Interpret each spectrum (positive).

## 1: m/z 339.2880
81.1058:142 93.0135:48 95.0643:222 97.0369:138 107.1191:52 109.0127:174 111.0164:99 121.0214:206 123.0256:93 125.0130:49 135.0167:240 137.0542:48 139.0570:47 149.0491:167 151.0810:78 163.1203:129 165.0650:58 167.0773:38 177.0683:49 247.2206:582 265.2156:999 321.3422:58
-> Tentative composition C21H39O3+. Some main peaks are unassigned, so the spectrum may be mixed. Eluted at 1399 s.

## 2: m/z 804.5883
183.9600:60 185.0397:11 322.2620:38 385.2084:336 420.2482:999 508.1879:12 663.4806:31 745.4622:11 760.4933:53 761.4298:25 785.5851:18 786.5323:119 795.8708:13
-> The ion is C47H83NO7P+. This scan alone may not settle the call. Eluted at 1367 s.

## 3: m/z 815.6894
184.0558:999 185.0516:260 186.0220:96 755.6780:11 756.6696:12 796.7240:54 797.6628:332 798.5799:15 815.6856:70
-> Tentative composition C47H94N2O6P+. What was isolated is the M+2 isotope of that ion. Eluted at 1386 s.

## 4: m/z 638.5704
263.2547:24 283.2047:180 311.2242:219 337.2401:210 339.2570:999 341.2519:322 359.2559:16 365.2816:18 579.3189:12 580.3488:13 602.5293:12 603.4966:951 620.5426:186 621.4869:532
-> The ion is C39H76NO5+. This scan alone may not settle the call. Some main peaks are unassigned, so the spectrum may be mixed. Eluted at 1406 s.

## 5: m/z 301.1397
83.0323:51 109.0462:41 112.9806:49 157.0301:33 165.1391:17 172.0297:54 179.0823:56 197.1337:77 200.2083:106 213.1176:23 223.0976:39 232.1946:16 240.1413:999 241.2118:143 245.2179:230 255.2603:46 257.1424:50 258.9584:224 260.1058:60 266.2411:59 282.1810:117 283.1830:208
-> Tentative composition C16H22NaO4+. This scan alone may not settle the call. Some main peaks are unassigned, so the spectrum may be mixed. Eluted at 1374 s.

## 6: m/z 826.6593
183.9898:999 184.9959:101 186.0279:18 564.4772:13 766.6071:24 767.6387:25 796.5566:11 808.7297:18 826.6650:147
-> Tentative composition C48H91NO7P+. What was isolated is the M+2 isotope of that ion. Eluted at 1380 s.

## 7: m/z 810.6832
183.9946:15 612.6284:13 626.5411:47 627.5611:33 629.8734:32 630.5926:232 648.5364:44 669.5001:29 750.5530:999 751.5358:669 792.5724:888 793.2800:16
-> Tentative composition C48H92NO8+. This scan alone may not settle the call. Some main peaks are unassigned, so the spectrum may be mixed. Eluted at 1407 s.

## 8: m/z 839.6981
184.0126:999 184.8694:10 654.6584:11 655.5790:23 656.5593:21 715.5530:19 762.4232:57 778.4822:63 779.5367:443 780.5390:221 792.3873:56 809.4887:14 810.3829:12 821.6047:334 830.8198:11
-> Likely formula C49H95N2O6P ([M+H]+, ion C49H96N2O6P+). Class: Sphingolipids. This scan alone may not settle the call. Estimated probability 0.86. Eluted at 1401 s.

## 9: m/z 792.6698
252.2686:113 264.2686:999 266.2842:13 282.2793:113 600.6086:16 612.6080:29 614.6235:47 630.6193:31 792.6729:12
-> Probably HexCer 42:2;O2, C48H91NO8, as [M+H-H2O]+. Estimated probability 0.82. Eluted at 1407 s.
Peak assignments: 252.2686: C17H34N+; 264.2686: C18H34N+; 282.2793: C18H36NO+; 614.6235: C42H80NO+; 792.6729: C48H90NO7+ precursor

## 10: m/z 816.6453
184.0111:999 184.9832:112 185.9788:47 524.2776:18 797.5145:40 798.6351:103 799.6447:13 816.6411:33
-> Tentative composition C46H91NO8P+. This scan alone may not settle the call. Some main peaks are unassigned, so the spectrum may be mixed. Eluted at 1386 s.

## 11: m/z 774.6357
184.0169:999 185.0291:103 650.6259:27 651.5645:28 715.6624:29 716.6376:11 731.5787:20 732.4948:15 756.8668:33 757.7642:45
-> Tentative composition C44H89NO7P+. This scan alone may not settle the call. Eluted at 1377 s.

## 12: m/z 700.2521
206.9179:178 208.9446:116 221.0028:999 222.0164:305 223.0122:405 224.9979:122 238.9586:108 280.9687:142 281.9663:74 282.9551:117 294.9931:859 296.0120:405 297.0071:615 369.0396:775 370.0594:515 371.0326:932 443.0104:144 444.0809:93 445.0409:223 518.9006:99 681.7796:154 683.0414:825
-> Likely siloxane background ion. This scan alone may not settle the call. Estimated probability 0.93. Eluted at 1382 s.

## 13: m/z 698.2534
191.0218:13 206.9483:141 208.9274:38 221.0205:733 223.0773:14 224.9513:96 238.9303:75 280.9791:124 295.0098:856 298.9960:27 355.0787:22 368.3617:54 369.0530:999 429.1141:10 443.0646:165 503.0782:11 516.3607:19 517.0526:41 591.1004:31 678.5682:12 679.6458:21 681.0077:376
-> Likely siloxane background ion. This scan alone may not settle the call. Estimated probability 0.93. Eluted at 1381 s.

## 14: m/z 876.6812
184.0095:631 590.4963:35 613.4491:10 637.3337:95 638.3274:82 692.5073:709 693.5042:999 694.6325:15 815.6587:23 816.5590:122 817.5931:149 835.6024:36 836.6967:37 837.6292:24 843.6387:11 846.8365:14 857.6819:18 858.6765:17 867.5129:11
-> Tentative composition C52H95NO7P+. This scan alone may not settle the call. Eluted at 1388 s.

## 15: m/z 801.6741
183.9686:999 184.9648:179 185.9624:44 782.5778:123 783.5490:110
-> Tentative composition C46H92N2O6P+. What was isolated is the M+2 isotope of that ion. Eluted at 1369 s.

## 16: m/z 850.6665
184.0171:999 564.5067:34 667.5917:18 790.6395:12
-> Tentative composition C50H93NO7P+. This scan alone may not settle the call. Eluted at 1372 s.

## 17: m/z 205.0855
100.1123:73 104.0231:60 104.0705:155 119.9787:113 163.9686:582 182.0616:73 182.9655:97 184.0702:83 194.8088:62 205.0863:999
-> Low-mass fragments fit 100.1123 C6H14N+. No confident formula. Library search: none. Eluted at 1376 s.

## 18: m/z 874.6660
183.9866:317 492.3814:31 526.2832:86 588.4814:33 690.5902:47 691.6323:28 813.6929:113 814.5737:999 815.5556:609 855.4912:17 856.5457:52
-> Tentative composition C52H93NO7P+. This scan alone may not settle the call. Some main peaks are unassigned, so the spectrum may be mixed. Eluted at 1372 s.

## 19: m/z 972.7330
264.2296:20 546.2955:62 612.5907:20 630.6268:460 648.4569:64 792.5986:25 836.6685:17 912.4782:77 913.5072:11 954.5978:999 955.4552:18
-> Tentative composition C54H102NO13+. Some main peaks are unassigned, so the spectrum may be mixed. Eluted at 1379 s.

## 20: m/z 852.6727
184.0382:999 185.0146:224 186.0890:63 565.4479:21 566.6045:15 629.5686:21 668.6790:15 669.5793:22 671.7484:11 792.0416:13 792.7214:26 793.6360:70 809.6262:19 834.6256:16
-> Tentative composition C50H93NO7P+. What was isolated is the M+2 isotope of that ion. Eluted at 1374 s.

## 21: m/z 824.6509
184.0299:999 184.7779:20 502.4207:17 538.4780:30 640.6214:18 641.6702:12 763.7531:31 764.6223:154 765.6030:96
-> Tentatively the lipid PC 40:2 (C48H92NO8P, [M+H-H2O]+). Estimated probability 0.62. Eluted at 1373 s.

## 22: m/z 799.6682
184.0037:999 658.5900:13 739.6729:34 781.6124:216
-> Tentative composition C46H92N2O6P+. This scan alone may not settle the call. Eluted at 1381 s.

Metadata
Sample origin: Homo sapiens
Instrument: LTQ Velos ETD
Study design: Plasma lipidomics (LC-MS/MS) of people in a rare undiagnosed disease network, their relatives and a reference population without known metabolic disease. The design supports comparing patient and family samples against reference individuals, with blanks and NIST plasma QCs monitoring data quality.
Method: LC-MS/MS lipidomics positive mode
Clinical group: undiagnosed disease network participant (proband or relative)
Material: blood plasma
Title: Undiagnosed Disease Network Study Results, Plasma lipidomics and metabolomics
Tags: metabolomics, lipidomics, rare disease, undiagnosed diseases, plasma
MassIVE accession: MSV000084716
